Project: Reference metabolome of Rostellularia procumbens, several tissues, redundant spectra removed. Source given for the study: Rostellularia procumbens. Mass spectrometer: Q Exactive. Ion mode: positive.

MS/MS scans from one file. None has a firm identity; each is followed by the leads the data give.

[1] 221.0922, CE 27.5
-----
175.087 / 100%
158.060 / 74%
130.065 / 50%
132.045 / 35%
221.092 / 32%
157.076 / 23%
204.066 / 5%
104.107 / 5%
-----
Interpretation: [M+H]+ of C11H12N2O3; best candidate, uncertain: Oxindolylalanine, NC(CC1C(=O)Nc2ccccc21)C(=O)O. Class: Indoles and derivatives.
Candidates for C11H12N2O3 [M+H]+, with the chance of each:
- Oxindolylalanine, NC(CC1C(=O)Nc2ccccc21)C(=O)O: 0.64
- O=C(O)C1CC2c3ccccc3NOC2N1: 0.04
- 2-(3-amino-2-oxo-3,4-dihydro-1H-quinolin-4-yl)acetic acid, NC1C(=O)Nc2ccccc2C1CC(=O)O: 0.04
- O=C(O)C1CC2(O)c3ccccc3NC2N1: 0.03
- other: 0.25
Annotated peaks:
- 221.092 = precursor
- 204.066 = C11H10NO3+ (loss of NH3)
- 175.087 = C10H11N2O+ (loss of CH2O2)
- 158.060 = C10H8NO+ (loss of CH5NO2)
- 157.076 = C10H9N2+ (loss of CH2O2 + H2O)
- 132.045 = C8H6NO+ (loss of C3H7NO2)
- 130.065 = C9H8N+ (loss of C2H5NO3)

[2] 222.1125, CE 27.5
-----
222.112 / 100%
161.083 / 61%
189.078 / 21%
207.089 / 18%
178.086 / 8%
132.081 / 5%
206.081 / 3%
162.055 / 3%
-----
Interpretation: [M+H]+ of C12H15NO3; best candidate, uncertain: 6,7-dimethoxy-1-methyl-3,4-dihydroisoquinolin-8-ol, COc1cc2c(c(O)c1OC)C(C)=NCC2. Class: Dihydroisoquinolines.
Candidates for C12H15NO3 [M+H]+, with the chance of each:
- 6,7-dimethoxy-1-methyl-3,4-dihydroisoquinolin-8-ol, COc1cc2c(c(O)c1OC)C(C)=NCC2: 0.53
- 5,6,7-trimethoxy-3,4-dihydroisoquinoline, COc1cc2c(c(OC)c1OC)CCN=C2: 0.06
- 6,7,8-trimethoxy-3,4-dihydroisoquinoline, COc1cc2c(c(OC)c1OC)C=NCC2: 0.05
- COc1cc2c(c(O)c1OC)CCN=C2C (in silico): 0.03
- other: 0.33
Annotated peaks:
- 222.112 = precursor
- 207.089 = C11H13NO3+•
- 206.081 = C11H12NO3+ (loss of CH4)
- 189.078 = C11H11NO2+•
- 178.086 = C10H12NO2+ (loss of C2H4O)
- 162.055 = C9H8NO2+ (loss of C3H8O)
- 161.083 = C10H11NO+•
- 132.081 = C9H10N+ (loss of C3H6O3)

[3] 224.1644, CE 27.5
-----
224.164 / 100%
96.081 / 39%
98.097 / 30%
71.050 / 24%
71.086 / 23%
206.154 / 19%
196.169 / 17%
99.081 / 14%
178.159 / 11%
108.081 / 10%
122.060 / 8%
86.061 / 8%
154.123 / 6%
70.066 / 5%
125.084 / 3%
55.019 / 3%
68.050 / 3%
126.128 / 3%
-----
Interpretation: Likely formula C13H21NO2 ([M+H]+, ion C13H22NO2+).
Annotated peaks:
- 224.164 = precursor
- 206.154 = C13H20NO+ (loss of H2O)
- 196.169 = C12H22NO+ (loss of CO)
- 178.159 = C12H20N+ (loss of CH2O2)
- 154.123 = C9H16NO+ (loss of C4H6O)
- 126.128 = C8H16N+ (loss of C5H6O2)
- 122.060 = C7H8NO+ (loss of C6H14O)
- 108.081 = C7H10N+ (loss of C6H12O2)
- 99.081 = C6H11O+ (loss of C7H11NO)
- 98.097 = C6H12N+ (loss of C7H10O2)
- 96.081 = C6H10N+ (loss of C7H12O2)
- 86.061 = C4H8NO+ (loss of C9H14O)
- 71.086 = C5H11+ (loss of C8H11NO2)
- 71.050 = C4H7O+ (loss of C9H15NO)
- 70.066 = C4H8N+ (loss of C9H14O2)
- 68.050 = C4H6N+ (loss of C9H16O2)
- 55.019 = C3H3O+ (loss of C10H19NO)

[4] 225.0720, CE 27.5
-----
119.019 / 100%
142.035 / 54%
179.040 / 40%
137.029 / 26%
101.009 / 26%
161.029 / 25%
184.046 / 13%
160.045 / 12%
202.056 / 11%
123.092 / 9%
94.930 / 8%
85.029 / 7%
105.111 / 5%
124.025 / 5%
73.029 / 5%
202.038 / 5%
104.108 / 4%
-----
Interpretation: By mass alone: 85.029 C4H5O2+.

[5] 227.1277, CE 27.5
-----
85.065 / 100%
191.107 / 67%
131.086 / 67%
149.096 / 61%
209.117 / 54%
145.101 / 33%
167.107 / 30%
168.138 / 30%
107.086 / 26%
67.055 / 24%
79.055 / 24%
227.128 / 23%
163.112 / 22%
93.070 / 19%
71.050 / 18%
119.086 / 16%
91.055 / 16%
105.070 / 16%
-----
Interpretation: Likely 12-hydroxyjasmonic acid, O=C(O)CC1CCC(=O)C1CC=CCCO (C12H18O4, [M+H]+). Class: Fatty Acyls.
Candidates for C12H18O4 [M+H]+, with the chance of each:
- 12-hydroxyjasmonic acid, O=C(O)CC1CCC(=O)C1CC=CCCO: 0.87
- 5-[2-(5-acetyloxolan-2-yl)ethyl]oxolan-2-one, CC(=O)C1CCC(CCC2CCC(=O)O2)O1: 0.03
- other: 0.10
Annotated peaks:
- 227.128 = precursor
- 209.117 = C12H17O3+ (loss of H2O)
- 191.107 = C12H15O2+ (loss of 2 H2O)
- 167.107 = C10H15O2+ (*C1CCC(=O)C1CC=CCCO)
- 163.112 = C11H15O+ (loss of CH2O2 + H2O)
- 149.096 = C10H13O+ (loss of C2H6O3)
- 145.101 = C11H13+ (loss of CH6O4)
- 131.086 = C10H11+ (loss of C2H8O4)
- 119.086 = C9H11+ (loss of C3H8O4)
- 107.086 = C8H11+ (loss of C4H8O4)
- 105.070 = C8H9+ (loss of C4H10O4)
- 93.070 = C7H9+ (loss of C5H10O4)
- 91.055 = C7H7+ (loss of C5H12O4)
- 85.065 = C5H9O+ (*CC=CCCO)
- 79.055 = C6H7+ (loss of C6H12O4)
- 71.050 = C4H7O+ (*C=CCCO)
- 67.055 = C5H7+ (loss of C7H12O4)

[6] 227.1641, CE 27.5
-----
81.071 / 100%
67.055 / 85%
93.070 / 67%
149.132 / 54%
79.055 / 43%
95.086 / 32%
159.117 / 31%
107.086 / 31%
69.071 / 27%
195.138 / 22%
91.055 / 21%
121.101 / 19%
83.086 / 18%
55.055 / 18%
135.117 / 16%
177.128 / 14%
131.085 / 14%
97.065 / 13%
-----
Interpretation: Likely formula C13H22O3 ([M+H]+, ion C13H23O3+). Class: Fatty Acyls.
Annotated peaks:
- 195.138 = C12H19O2+ (loss of CH4O)
- 177.128 = C12H17O+ (loss of CH6O2)
- 159.117 = C12H15+ (loss of CH8O3)
- 149.132 = C11H17+ (loss of C2H6O3)
- 135.117 = C10H15+ (loss of C3H8O3)
- 131.085 = C10H11+ (loss of C3H12O3)
- 121.101 = C9H13+ (loss of C4H10O3)
- 107.086 = C8H11+ (loss of C5H12O3)
- 97.065 = C6H9O+ (loss of C7H14O2)
- 95.086 = C7H11+ (loss of C6H12O3)
- 93.070 = C7H9+ (loss of C6H14O3)
- 91.055 = C7H7+ (loss of C6H16O3)
- 83.086 = C6H11+ (loss of C7H12O3)
- 81.071 = C6H9+ (loss of C7H14O3)
- 79.055 = C6H7+ (loss of C7H16O3)
- 69.071 = C5H9+ (loss of C8H14O3)
- 67.055 = C5H7+ (loss of C8H16O3)
- 55.055 = C4H7+ (loss of C9H16O3)

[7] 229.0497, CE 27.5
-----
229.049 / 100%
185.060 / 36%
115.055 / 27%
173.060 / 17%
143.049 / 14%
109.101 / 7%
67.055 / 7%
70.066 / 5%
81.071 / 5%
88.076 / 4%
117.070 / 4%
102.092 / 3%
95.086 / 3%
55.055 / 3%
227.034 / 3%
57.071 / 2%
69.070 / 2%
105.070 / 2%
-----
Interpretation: Precursor loses CO2 to 185.060, C3H2O3 to 143.049. By mass alone: 115.055 C9H7+, 88.076 C4H10NO+.

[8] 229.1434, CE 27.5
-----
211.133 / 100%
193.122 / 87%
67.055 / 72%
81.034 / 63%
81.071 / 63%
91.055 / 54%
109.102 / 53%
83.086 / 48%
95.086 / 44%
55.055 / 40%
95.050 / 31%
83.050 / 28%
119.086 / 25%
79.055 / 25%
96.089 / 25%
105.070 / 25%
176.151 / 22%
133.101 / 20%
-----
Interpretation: Precursor loses H2O to 211.133, 2 H2O to 193.122, C6H10O4 to 83.086. By mass alone: 109.102 C8H13+, 95.086 C7H11+, 95.050 C6H7O+, 83.050 C5H7O+, 79.055 C6H7+.
